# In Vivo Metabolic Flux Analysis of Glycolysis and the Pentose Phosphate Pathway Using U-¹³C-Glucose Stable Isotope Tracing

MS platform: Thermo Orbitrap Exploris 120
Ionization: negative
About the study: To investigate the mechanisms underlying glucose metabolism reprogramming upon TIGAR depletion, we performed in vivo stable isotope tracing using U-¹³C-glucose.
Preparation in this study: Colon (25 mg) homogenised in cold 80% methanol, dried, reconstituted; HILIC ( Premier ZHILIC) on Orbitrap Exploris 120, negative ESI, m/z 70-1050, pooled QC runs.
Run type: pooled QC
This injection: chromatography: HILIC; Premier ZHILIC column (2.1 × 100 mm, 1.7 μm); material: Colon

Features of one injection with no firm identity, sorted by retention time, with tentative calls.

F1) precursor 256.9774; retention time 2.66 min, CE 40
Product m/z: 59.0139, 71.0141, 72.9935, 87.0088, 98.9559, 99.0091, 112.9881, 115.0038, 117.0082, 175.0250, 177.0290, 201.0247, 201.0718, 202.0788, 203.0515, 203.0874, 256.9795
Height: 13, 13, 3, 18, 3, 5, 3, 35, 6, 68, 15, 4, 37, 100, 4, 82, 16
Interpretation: By mass alone: 115.0038 C4H3O4-, 99.0091 C4H3O3-, 87.0088 C3H3O3-, 71.0141 C3H3O2-.

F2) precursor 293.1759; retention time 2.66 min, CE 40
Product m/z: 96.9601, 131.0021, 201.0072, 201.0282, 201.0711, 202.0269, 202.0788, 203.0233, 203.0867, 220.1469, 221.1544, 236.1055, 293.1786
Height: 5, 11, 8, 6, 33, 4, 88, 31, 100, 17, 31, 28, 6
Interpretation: Ion formula probably C17H25O4-. Much of the strong signal is not assigned to this ion.

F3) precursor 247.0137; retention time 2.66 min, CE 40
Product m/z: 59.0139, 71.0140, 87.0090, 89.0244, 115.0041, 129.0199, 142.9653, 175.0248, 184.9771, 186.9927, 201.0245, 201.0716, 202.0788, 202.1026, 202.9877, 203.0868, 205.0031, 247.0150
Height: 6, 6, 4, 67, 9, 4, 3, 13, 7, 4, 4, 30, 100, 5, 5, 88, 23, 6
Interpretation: Precursor loses C2H2O to 205.0031. By mass alone: 115.0041 C4H3O4-, 89.0244 C3H5O3-, 71.0140 C3H3O2-, 59.0139 C2H3O2-. Possible markers: 89.0244 (lactate).

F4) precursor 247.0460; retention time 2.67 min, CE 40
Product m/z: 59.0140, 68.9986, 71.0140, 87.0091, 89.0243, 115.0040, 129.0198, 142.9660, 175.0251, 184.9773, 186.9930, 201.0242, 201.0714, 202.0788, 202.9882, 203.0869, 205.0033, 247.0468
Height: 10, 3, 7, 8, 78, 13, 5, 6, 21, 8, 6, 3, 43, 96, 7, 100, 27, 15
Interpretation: Ion formula probably C9H11O8-. Much of the strong signal is not assigned to this ion.

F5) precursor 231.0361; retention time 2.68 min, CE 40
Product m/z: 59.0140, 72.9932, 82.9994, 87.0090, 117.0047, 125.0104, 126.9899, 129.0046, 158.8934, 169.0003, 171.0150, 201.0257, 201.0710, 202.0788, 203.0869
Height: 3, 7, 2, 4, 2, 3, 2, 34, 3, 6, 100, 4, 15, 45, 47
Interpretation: Precursor loses C2H4O2 to 171.0150.

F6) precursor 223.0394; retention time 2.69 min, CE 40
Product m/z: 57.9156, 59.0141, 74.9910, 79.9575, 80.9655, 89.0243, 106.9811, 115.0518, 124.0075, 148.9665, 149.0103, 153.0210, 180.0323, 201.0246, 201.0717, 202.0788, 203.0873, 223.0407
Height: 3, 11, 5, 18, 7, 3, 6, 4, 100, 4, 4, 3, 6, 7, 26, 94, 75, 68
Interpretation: Ion C6H11N2O5S-, likely [M-H]- of C6H12N2O5S; structure open.

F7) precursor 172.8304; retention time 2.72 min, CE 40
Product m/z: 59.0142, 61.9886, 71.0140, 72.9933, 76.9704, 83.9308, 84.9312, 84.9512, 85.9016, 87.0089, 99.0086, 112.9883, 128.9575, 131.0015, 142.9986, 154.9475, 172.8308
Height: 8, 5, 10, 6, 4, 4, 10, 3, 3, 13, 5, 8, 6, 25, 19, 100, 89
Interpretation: Not annotated. The spectrum may be mixed.

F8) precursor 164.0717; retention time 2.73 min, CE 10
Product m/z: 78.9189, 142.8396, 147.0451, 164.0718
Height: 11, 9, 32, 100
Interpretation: Ion C9H10NO2-, likely [M-H]- of C9H11NO2; structure open. Confidence 0.81. The spectrum may be mixed.
Possible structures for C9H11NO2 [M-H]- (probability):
  0.11 Phenylalanine, NC(Cc1ccccc1)C(=O)O
  0.89 none of these
Annotated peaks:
  147.0451 = C9H7O2-
  164.0718 = precursor
